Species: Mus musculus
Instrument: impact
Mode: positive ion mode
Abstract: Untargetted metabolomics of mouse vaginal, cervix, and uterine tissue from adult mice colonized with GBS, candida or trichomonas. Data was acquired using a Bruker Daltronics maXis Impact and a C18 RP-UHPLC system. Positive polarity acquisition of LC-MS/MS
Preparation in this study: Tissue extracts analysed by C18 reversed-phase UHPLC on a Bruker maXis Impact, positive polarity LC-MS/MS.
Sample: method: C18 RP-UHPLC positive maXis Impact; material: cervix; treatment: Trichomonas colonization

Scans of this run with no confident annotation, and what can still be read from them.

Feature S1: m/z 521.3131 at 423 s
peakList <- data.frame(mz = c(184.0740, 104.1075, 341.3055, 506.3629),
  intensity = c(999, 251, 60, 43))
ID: Low-mass fragments fit 104.1075 C5H14NO+. Tentative formulas, best first: C26H47N2NaO5P+ (89% of fragment height). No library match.

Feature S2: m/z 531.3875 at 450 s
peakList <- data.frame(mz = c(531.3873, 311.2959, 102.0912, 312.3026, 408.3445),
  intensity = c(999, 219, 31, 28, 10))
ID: Tentative composition C27H56NaO8+. Class: Organooxygen compounds. This ion alone may not settle the call.
Fragment ions: 531.3873: C27H56NaO8+ (precursor) | 311.2959: C20H39O2+

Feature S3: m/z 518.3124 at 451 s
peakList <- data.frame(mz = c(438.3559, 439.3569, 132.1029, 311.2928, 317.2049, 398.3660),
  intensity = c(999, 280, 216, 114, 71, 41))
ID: Likely formula C24H49NO7S ([M+Na]+, ion C24H49NNaO7S+).
Fragment ions: 438.3559: C24H49NNaO4+ (loss of SO3) | 132.1029: C6H14NO2+
Ranked candidates for C24H49NO7S [M+Na]+: CCCCCCCCCCCCCCCCCC(=O)OCCN(CCO)CCOS(=O)(=O)O (in silico) 0.21 | none of these 0.79

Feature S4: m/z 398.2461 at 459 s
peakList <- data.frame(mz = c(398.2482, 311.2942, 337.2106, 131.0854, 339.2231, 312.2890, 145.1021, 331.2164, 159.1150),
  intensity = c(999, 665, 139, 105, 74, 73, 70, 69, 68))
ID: Composition C26H33NNaO+; not identified further. This ion alone may not settle the call.

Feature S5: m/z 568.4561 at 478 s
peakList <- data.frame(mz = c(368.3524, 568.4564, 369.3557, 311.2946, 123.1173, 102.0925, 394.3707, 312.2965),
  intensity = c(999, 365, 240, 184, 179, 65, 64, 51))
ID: Likely formula C33H61NO6 ([M+H]+, ion C33H62NO6+).
Fragment ions: 568.4564: C33H62NO6+ (precursor) | 394.3707: C25H48NO2+ (loss of C8H14O4) | 368.3524: C23H46NO2+ | 311.2946: C20H39O2+ | 123.1173: C9H15+ | 102.0925: C5H12NO+
Ranked candidates for C33H61NO6 [M+H]+: CCCCCCCCCCCCCCCCCC(=O)OCCN1C(C)(C)CC(OC(=O)CCC(=O)O)CC1(C)C (in silico) 0.21 | none of these 0.79

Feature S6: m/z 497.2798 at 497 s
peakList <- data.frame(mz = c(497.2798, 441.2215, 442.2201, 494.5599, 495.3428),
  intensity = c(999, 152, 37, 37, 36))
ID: Composition C28H43NaO4P+; not identified further. This ion alone may not settle the call.

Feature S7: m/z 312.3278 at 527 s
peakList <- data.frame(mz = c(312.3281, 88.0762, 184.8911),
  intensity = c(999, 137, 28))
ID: Composition C20H42NO+; not identified further.
Fragment ions: 312.3281: C20H42NO+ (precursor) | 88.0762: C4H10NO+

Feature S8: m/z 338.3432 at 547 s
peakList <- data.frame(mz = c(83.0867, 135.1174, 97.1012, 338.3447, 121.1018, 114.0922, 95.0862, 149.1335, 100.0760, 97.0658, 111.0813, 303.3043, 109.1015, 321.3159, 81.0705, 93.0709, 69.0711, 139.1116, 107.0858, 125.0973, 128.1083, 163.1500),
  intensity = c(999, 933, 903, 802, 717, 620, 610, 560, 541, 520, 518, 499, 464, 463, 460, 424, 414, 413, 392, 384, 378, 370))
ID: Likely formula C22H43NO ([M+H]+, ion C22H44NO+). Class: Fatty Acyls.
Fragment ions: 338.3447: C22H44NO+ (precursor) | 321.3159: C22H41O+ (loss of NH3) | 149.1335: C11H17+ (loss of C11H27NO) | 139.1116: C9H15O+ (loss of C13H29N) | 135.1174: C10H15+ | 128.1083: C7H14NO+ | 125.0973: C8H13O+ | 121.1018: C9H13+ | 114.0922: C6H12NO+ | 111.0813: C7H11O+ | 109.1015: C8H13+ | 107.0858: C8H11+ | 100.0760: C5H10NO+ | 97.1012: C7H13+ | 97.0658: C6H9O+ | 95.0862: C7H11+ | 93.0709: C7H9+ | 83.0867: C6H11+ | 81.0705: C6H9+ | 69.0711: C5H9+

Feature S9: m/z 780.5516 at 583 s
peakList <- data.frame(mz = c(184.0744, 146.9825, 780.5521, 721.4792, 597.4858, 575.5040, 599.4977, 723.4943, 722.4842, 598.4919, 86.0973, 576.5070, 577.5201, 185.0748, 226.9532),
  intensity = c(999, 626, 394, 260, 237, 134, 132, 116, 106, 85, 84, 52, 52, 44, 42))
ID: Tentative composition C42H80NNaO8P+. Class: Glycerophospholipids.
Fragment ions: 780.5521: C42H80NNaO8P+ (precursor) | 723.4943: C39H73NaO8P+ (loss of C3H7N) | 721.4792: C39H71NaO8P+ (loss of C3H9N) | 146.9825: C2H5NaO4P+ | 86.0973: C5H12N+

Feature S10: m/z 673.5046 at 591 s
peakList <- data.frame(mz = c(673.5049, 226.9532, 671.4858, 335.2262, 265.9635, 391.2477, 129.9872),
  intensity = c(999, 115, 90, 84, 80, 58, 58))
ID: Tentative composition C39H70NaO7+. A better scan would help confirm this.

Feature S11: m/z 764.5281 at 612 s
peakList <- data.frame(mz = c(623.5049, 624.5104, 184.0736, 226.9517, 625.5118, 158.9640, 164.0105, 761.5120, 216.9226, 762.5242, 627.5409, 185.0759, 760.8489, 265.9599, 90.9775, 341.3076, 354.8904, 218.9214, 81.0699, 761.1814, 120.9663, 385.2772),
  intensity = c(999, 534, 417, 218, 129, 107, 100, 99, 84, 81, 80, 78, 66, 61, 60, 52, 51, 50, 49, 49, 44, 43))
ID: Composition C43H75NO8P+; not identified further.

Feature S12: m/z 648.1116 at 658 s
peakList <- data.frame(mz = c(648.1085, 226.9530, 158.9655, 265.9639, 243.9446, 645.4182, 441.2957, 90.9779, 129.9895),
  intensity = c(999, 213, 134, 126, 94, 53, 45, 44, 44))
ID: Likely inorganic or metal-containing ion.

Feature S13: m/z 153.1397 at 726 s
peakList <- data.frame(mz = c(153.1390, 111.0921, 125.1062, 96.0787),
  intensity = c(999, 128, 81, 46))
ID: Tentative composition C9H17N2+. Class: Azepanes. A better scan would help confirm this.
Fragment ions: 153.1390: C9H17N2+ (precursor) | 111.0921: C6H11N2+ (loss of C3H6)
